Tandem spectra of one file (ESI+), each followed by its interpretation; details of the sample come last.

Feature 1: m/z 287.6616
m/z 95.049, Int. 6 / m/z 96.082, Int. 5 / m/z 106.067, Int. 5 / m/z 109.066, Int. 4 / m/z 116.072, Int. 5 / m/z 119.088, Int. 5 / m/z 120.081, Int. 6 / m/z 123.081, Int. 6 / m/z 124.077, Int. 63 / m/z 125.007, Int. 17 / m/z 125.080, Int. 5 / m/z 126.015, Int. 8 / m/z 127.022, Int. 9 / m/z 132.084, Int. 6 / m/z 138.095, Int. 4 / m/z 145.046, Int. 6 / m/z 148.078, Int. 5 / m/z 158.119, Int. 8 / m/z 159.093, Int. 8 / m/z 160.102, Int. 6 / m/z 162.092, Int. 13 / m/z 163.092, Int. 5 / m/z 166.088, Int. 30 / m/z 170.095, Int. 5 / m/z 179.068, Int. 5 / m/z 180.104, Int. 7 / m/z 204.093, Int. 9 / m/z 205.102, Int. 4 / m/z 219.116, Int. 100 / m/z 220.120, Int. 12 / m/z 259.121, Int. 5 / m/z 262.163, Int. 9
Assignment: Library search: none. No formula scored well. RT 229 s.

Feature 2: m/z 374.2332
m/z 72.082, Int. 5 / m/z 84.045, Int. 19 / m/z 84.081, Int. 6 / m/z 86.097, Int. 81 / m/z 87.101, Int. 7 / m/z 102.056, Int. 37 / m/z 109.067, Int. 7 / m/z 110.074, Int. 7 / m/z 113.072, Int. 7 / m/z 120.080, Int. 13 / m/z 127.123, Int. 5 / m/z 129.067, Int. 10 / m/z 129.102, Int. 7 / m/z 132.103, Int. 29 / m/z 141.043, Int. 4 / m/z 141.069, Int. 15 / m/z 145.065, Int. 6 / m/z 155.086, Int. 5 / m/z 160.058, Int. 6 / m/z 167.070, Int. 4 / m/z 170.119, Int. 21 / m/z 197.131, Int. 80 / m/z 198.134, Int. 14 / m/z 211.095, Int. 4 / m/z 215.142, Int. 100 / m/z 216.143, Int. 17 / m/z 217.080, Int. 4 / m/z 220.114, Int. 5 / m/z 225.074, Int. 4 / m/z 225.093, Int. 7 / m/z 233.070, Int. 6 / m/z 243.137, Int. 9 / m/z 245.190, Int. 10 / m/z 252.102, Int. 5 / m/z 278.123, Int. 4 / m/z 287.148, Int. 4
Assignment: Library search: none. No formula scored well. Small ions: 113.072 C5H9N2O+, 102.056 C4H8NO2+, 86.097 C5H12N+, 84.081 C5H10N+, 84.045 C4H6NO+. RT 221 s.

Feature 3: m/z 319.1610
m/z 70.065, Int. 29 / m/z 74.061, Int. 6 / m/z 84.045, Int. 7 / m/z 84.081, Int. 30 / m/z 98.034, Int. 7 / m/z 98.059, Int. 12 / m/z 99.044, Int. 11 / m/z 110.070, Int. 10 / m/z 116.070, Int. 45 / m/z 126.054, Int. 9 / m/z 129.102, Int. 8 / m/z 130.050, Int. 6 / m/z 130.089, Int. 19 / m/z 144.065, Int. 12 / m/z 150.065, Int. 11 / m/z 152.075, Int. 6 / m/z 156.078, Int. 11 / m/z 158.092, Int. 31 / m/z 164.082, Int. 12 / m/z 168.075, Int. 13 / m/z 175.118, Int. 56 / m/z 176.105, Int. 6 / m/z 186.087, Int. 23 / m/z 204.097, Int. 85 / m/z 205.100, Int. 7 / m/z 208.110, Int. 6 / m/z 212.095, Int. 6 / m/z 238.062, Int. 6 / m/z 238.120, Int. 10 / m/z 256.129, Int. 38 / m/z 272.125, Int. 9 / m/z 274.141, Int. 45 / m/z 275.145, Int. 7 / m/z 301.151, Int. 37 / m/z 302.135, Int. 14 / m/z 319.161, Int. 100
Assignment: Ion C12H23N4O6+, likely [M+H]+ of C12H22N4O6; structure open. Class: Carboxylic acids and derivatives. RT 22 s.
Fragment ions: 319.161 C12H23N4O6+ (precursor) | 302.135 C12H20N3O6+ (NH3 lost) | 301.151 C12H21N4O5+ (H2O lost) | 274.141 C11H20N3O5+ (CH3NO lost) | 272.125 C11H18N3O5+ (CH5NO lost) | 256.129 C11H18N3O4+ (CH5NO2 lost) | 238.120 C11H16N3O3+ (CH7NO3 lost) | 204.097 C7H14N3O4+ | 186.087 C7H12N3O3+ | 176.105 C11H14NO+ | 175.118 C6H15N4O2+ | 168.075 C7H10N3O2+ | 164.082 C8H10N3O+ | 158.092 C6H12N3O2+ | 150.065 C7H8N3O+ | 144.065 C6H10NO3+ | 130.050 C5H8NO3+ | 129.102 C6H13N2O+ | 126.054 C6H8NO2+ | 116.070 C5H10NO2+ | 110.070 C5H8N3+ | 99.044 C5H7O2+ | 98.059 C5H8NO+ | 98.034 C3H4N3O+ | 84.081 C5H10N+ | 84.045 C4H6NO+ | 74.061 C3H8NO+ | 70.065 C4H8N+
Structure candidates for C12H22N4O6 [M+H]+, most likely first: Imidazolone A, NC(CCCN=C1NC(=O)C(CC(O)C(O)CO)N1)C(=O)O: 42% | NC1=NC(CC(O)C(O)CO)C(=O)N1CCCC(N)C(=O)O: 13% | N=C1NC(=O)C(CC(O)C(O)CO)N1CCCC(N)C(=O)O: 5% | CC1(O)NC(=NCCCC(N)C(=O)O)NC(C)(C(=O)O)C1O: 5% | none of these: 35%

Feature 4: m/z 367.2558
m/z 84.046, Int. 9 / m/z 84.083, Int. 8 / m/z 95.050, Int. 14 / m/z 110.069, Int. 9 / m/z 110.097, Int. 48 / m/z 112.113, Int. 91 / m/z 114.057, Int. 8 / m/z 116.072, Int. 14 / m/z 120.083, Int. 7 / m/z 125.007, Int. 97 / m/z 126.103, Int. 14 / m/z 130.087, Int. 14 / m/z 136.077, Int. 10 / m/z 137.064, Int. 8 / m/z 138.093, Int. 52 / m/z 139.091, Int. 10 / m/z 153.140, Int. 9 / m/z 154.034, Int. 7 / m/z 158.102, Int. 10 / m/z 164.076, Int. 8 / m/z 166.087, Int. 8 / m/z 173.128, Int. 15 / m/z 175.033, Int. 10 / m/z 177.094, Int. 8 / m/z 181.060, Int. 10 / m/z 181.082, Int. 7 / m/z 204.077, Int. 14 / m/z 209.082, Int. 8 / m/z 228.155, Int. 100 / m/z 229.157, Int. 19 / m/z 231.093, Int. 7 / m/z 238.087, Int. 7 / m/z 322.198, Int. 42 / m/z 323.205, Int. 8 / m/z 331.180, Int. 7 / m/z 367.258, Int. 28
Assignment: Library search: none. No formula scored well. Precursor loses C2H7N to 322.198. Small ions: 138.093 C8H12NO+, 112.113 C7H14N+, 110.097 C7H12N+, 95.050 C6H7O+, 84.046 C4H6NO+. RT 215 s.

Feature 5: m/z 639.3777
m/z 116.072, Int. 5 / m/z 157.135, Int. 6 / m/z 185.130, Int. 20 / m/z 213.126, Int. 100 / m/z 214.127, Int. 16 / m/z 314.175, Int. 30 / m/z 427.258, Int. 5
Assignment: Ion C30H51N6O9+, likely [M+H]+ of C30H50N6O9; structure open. RT 219 s.
Fragment ions: 314.175 C19H24NO3+ | 213.126 C15H17O+ | 116.072 C5H10NO2+

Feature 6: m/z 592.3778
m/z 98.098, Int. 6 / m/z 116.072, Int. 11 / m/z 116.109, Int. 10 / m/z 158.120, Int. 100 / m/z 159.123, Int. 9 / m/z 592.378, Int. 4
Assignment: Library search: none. No formula scored well. Small ions: 98.098 C6H12N+. RT 228 s.

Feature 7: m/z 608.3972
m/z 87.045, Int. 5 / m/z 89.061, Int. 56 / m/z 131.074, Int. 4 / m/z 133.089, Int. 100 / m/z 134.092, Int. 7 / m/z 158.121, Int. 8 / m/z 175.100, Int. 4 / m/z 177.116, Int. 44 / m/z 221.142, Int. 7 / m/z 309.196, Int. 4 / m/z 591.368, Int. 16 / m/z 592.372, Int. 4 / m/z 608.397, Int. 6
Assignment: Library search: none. No formula scored well. Precursor loses NH3 to 591.368. Small ions: 89.061 C4H9O2+. RT 235 s.

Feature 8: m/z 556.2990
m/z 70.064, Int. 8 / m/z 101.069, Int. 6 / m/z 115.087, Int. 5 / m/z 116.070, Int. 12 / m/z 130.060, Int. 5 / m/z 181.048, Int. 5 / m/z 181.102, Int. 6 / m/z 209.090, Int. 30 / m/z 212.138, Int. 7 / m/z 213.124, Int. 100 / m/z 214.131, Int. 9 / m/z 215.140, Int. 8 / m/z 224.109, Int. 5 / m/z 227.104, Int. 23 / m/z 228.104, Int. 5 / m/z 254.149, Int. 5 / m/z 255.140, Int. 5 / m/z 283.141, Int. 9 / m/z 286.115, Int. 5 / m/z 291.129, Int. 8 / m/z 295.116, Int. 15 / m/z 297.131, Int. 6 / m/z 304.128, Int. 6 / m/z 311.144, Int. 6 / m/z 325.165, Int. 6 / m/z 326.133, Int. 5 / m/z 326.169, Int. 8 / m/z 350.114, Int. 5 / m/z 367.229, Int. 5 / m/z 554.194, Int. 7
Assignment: Ion C25H42N5O9+, likely [M+H]+ of C25H41N5O9; structure open. This scan alone may not settle the call. RT 200 s.
Fragment ions: 326.133 C14H20N3O6+ | 325.165 C17H25O6+ | 304.128 C15H18N3O4+ | 255.140 C17H19O2+ | 254.149 C12H20N3O3+ | 228.104 C14H14NO2+ | 212.138 C10H18N3O2+ | 209.090 C10H13N2O3+ | 181.102 C14H13+ | 181.048 C9H9O4+ | 130.060 C4H8N3O2+ | 116.070 C5H10NO2+ | 115.087 C5H11N2O+ | 70.064 C4H8N+
Structure candidates for C25H41N5O9 [M+H]+, most likely first: CC(=O)NC(C(=O)NC(C(=O)NC(C(=O)N1CCCC1C(=O)N1CCCC1C(=O)O)C(C)C)C(C)O)C(C)O (in silico): 19% | none of these: 81%

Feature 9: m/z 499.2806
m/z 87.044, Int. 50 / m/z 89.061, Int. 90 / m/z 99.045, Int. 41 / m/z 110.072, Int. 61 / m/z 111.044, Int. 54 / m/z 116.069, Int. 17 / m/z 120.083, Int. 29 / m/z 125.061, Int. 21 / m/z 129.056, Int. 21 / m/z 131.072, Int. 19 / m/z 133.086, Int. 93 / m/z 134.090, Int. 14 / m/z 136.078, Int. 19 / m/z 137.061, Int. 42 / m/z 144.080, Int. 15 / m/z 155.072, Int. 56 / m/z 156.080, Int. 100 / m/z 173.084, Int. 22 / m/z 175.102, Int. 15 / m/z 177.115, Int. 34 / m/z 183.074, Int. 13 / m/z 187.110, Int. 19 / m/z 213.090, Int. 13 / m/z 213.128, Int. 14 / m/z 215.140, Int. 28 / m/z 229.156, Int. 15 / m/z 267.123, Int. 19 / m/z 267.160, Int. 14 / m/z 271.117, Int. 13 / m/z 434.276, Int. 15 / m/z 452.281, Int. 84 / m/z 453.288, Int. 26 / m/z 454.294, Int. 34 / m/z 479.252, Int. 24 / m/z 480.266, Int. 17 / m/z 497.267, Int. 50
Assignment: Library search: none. No formula scored well. Small ions: 125.061 C7H9O2+, 116.069 C5H10NO2+, 99.045 C5H7O2+, 89.061 C4H9O2+, 87.044 C4H7O2+. RT 221 s.

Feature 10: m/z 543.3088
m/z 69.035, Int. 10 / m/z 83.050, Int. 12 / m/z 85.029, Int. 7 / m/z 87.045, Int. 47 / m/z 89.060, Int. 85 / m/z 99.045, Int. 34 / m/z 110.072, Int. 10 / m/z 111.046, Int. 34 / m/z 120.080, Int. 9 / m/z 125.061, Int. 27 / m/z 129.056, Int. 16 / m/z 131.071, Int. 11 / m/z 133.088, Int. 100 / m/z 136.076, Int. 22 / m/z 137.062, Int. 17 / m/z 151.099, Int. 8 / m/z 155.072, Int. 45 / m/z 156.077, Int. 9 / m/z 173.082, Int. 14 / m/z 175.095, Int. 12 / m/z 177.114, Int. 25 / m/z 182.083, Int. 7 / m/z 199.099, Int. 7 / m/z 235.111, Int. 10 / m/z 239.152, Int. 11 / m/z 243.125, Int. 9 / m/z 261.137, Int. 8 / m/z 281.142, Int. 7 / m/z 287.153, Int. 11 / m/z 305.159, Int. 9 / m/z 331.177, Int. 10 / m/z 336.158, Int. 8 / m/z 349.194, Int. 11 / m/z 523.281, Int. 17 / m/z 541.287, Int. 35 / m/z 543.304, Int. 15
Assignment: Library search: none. Candidate ion formulas, none certain: C27H47N2O7S+ (score 0.11, explains 94%). Small ions: 125.061 C7H9O2+, 89.060 C4H9O2+, 87.045 C4H7O2+, 85.029 C4H5O2+. RT 226 s.

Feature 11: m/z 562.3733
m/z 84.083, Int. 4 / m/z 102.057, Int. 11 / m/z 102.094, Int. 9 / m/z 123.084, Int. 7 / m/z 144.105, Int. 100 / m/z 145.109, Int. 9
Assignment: Ion formula probably C32H52NO7+. Much of the strong signal is not assigned to this ion. RT 245 s.

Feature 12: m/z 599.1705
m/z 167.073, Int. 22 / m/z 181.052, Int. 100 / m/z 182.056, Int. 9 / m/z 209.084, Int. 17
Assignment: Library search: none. No formula scored well. RT 231 s.

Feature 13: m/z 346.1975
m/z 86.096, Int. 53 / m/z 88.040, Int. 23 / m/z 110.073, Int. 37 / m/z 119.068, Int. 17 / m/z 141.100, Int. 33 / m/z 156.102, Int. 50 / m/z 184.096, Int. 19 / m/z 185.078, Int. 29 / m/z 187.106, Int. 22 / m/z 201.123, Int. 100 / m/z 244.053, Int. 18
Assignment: Ion C15H28N3O6+, likely [M+H]+ of C15H27N3O6; structure open. RT 180 s.
Fragment ions: 201.123 C9H17N2O3+ | 187.106 C8H15N2O3+ | 184.096 C9H14NO3+ | 156.102 C8H14NO2+ | 141.100 C7H13N2O+ | 88.040 C3H6NO2+ | 86.096 C5H12N+
Structure candidates for C15H27N3O6 [M+H]+, most likely first: Asp-Ile-Val, CCC(C)C(NC(=O)C(N)CC(=O)O)C(=O)NC(C(=O)O)C(C)C: 15% | Asp-Leu-Val, CC(C)CC(NC(=O)C(N)CC(=O)O)C(=O)NC(C(=O)O)C(C)C: 12% | none of these: 73%

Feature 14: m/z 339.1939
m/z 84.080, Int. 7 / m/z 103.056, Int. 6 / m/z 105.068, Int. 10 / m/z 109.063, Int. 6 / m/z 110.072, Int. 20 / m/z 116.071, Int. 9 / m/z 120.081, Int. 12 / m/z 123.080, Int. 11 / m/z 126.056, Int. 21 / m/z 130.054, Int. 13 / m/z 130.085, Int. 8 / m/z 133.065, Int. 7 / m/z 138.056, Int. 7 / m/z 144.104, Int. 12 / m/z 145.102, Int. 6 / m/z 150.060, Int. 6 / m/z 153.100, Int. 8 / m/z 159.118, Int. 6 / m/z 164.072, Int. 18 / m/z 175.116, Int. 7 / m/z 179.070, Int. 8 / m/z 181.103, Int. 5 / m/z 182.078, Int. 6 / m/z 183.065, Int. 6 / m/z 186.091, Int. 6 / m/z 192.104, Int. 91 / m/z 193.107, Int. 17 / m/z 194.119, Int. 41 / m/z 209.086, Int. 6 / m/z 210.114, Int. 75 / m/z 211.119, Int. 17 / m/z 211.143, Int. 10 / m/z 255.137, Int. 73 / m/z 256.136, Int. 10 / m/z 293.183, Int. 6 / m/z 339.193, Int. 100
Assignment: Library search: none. No formula scored well. Small ions: 116.071 C5H10NO2+, 84.080 C5H10N+. RT 213 s.

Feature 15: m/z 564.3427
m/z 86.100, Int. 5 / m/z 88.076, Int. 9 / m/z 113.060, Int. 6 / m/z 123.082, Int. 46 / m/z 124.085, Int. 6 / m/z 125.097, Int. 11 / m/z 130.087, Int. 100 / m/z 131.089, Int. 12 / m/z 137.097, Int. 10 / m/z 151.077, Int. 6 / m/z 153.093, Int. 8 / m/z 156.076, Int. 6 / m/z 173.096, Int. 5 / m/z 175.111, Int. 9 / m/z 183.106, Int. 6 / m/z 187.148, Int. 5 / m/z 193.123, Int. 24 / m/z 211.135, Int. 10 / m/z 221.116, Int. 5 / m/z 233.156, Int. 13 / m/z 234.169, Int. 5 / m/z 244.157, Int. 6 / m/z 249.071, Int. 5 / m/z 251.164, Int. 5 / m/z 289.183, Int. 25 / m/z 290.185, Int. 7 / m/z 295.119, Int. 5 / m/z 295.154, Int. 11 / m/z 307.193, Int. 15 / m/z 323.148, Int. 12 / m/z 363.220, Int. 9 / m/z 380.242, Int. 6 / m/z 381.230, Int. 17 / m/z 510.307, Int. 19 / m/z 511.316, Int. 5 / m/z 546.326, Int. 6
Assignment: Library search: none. No formula scored well. Precursor loses 3 H2O to 510.307. Small ions: 130.087 C6H12NO2+, 125.097 C8H13O+, 88.076 C4H10NO+. RT 218 s.

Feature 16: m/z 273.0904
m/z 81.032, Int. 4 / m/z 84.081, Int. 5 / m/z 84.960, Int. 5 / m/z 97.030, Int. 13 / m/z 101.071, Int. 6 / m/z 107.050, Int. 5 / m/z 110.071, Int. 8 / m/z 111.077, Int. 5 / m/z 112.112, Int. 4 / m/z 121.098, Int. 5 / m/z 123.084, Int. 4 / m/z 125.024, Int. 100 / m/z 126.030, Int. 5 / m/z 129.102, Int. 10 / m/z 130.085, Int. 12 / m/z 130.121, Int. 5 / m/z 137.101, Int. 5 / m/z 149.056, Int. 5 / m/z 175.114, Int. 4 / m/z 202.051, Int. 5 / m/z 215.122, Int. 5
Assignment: Ion formula probably C11H17N2O4S+. RT 58 s.
Fragment ions: 202.051 C8H12NO3S+ (C3H5NO lost) | 149.056 C4H9N2O4+ | 130.085 C6H12NO2+ | 129.102 C6H13N2O+ | 125.024 C6H5O3+ | 121.098 C4H13N2O2+ | 112.112 C7H14N+ | 107.050 C7H7O+ | 101.071 C4H9N2O+ | 97.030 C5H5O2+ | 84.081 C5H10N+ | 81.032 C5H5O+
Structure candidates for C11H16N2O4S [M+H]+, most likely first: CSCCC(N)C(=O)NCc1ccc(C(=O)O)o1: 43% | none of these: 57%

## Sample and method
Sample origin: Homo sapiens
Instrument: maXis
Material: feces (swab extract)
Method: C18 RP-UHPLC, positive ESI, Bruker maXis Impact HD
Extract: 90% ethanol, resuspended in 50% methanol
Project: feeding study
MassIVE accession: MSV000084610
